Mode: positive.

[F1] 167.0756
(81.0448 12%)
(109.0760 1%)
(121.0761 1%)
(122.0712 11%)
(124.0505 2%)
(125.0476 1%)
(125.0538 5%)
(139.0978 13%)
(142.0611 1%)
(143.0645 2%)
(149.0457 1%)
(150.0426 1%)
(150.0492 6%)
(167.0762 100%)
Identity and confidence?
Composition C6H8N5O+; not identified further. What was isolated is the M+1 isotope of that ion. Collision energy 30.

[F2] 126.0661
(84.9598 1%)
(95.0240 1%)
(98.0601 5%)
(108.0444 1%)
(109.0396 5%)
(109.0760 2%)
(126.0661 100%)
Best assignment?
Fragment formulas: 109.0396 C5H5N2O+, 95.0240 C4H3N2O+. Ion C5H8N3O+, likely [M+H]+ of C5H7N3O; structure open. Collision energy 30.

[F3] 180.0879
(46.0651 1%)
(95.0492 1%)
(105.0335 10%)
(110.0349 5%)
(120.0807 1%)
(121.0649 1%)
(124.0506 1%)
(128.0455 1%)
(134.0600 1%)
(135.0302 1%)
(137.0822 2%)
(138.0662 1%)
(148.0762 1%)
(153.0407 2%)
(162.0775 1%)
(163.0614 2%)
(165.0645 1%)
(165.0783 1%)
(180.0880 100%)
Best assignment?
Fragments: 163.0614 C7H7N4O+, 137.0822 C6H9N4+, 110.0349 C4H4N3O+. Ion C7H10N5O+, likely [M+H]+ of C7H9N5O; structure open. Collision energy 30.

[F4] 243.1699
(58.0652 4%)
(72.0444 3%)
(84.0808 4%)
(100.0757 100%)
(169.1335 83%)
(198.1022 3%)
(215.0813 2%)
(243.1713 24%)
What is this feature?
Best ion formula, uncertain: C12H23N2O3+. Estimated probability 0.63. Collision energy 30.

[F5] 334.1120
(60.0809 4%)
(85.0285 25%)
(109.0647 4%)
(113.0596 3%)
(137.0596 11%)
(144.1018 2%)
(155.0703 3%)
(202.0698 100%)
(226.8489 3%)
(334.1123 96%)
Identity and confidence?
Ion C12H17N5NaO5+, likely [M+Na]+ of C12H17N5O5; structure open. Estimated probability 0.73. Collision energy 30.
Possible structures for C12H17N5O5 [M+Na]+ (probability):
N2,N2-Dimethylguanosine, CN(C)c1nc2c(ncn2C2OC(CO)C(O)C2O)c(=O)[nH]1: 0.22
not listed: 0.78

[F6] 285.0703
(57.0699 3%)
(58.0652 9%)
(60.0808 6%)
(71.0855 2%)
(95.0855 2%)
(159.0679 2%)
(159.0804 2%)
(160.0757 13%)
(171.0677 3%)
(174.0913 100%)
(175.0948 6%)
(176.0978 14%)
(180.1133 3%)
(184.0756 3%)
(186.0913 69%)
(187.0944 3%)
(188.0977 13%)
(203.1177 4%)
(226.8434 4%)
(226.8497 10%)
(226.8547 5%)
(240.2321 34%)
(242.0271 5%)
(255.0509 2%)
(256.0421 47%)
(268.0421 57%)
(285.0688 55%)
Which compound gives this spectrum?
Main product ions: 268.0421 C15H10NO2S+, 256.0421 C14H10NO2S+, 186.0913 C12H12NO+, 160.0757 C10H10NO+. Best ion formula, uncertain: C15H13N2O2S+. Estimated probability 0.72. Collision energy 30.

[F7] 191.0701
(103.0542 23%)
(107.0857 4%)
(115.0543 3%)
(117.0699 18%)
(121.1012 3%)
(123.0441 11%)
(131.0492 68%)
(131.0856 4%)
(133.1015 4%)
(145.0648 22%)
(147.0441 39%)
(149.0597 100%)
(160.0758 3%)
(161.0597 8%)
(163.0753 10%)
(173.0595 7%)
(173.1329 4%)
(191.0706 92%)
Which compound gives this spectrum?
Composition C11H11O3+; not identified further. A better scan would help confirm this. Estimated probability 0.98. Collision energy 30.

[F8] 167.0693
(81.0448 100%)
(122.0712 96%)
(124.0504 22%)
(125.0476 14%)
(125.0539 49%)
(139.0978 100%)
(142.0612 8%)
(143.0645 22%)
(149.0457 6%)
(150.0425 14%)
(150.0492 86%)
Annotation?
Precursor loses NH3 to 150.0425. By mass alone: 124.0504 C5H6N3O+, 122.0712 C6H8N3+. Collision energy 30.

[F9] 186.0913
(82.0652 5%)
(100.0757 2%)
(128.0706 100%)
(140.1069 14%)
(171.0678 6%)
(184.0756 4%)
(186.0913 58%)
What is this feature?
Best ion formula, uncertain: C12H12NO+. A better scan would help confirm this. Some main peaks are unassigned, so the spectrum may be mixed. Collision energy 30.

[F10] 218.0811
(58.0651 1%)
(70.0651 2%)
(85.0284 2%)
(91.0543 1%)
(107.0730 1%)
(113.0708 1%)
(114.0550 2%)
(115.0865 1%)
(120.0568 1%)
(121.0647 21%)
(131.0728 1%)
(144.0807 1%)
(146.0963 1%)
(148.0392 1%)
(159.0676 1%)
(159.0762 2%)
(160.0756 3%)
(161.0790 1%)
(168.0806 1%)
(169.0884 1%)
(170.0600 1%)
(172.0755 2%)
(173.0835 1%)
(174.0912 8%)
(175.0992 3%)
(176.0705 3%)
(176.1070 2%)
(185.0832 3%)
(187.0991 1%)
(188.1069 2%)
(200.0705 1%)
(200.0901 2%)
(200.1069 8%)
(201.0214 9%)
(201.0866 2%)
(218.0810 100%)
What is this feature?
Fragments: 176.0705 C10H10NO2+, 174.0912 C11H12NO+, 160.0756 C10H10NO+, 121.0647 C8H9O+. Ion C12H12NO3+, likely [M+H]+ of C12H11NO3; structure open. Estimated probability 0.71. Collision energy 30.

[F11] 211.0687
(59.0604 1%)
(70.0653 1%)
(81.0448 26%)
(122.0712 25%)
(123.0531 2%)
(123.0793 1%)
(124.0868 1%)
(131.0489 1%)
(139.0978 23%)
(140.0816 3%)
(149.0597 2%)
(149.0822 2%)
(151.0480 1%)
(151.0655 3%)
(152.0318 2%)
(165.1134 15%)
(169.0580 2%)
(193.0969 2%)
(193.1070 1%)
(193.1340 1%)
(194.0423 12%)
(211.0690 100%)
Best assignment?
Composition C7H12N2NaO4+; not identified further. Another ion of the same compound would help confirm this. Collision energy 30.

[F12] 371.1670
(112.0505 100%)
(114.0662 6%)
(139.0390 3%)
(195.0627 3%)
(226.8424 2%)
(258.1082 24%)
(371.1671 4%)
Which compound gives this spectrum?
Candidate ion formulas, none certain: C14H23N6O6+ (77% of fragment height). By mass alone: 114.0662 C4H8N3O+, 112.0505 C4H6N3O+. Collision energy 30.

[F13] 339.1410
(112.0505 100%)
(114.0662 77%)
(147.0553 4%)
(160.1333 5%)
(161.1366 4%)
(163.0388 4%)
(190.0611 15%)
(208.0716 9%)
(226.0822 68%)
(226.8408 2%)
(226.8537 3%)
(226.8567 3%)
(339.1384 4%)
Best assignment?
Composition C15H24NaO7+; not identified further. Another ion of the same compound would help confirm this. Collision energy 30.

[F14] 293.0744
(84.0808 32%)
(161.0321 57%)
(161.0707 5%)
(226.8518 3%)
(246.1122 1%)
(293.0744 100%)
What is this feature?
Ion C11H14N2NaO6+, likely [M+Na]+ of C11H14N2O6; structure open. Another ion of the same compound would help confirm this. Estimated probability 0.80. Collision energy 30.

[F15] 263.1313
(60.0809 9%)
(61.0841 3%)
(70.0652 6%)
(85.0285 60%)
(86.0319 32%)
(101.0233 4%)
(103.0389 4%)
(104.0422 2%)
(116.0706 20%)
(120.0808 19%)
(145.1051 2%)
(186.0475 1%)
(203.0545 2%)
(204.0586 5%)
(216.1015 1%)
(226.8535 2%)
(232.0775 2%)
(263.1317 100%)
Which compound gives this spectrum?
Probably CAR 4:1;O2, C11H19NO6, as [M+H]+. What was isolated is the M+1 isotope of that ion. Estimated probability 0.73. Collision energy 30.
